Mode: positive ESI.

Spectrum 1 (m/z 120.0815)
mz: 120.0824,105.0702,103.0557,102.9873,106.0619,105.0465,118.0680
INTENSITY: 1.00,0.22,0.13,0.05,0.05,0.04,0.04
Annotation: Ion formula probably C8H10N+. Eluted at 581 s.

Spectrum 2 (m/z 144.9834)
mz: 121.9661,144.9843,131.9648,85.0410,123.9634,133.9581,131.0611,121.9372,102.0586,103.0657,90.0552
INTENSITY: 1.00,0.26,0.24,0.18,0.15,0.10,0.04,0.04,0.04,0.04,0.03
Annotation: Likely inorganic or metal-containing ion. Eluted at 567 s.

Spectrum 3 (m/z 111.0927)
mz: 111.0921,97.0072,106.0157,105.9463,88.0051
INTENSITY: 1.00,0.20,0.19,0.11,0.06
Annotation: Ion formula probably C6H11N2+. A better scan would help confirm this. Eluted at 574 s.

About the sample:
Sample origin: Escherichia coli
Mass spectrometer: maXis 4G
Preparation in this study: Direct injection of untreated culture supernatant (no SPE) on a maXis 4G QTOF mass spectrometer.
Sample metadata: method: direct injection, maXis 4G; material: culture supernatant; setting: American Gut bloom isolates; extract: untreated, no SPE
Data set: AMG Bloom Attack untreated supernatant
Keywords: bloom, bacteria, cultures
MassIVE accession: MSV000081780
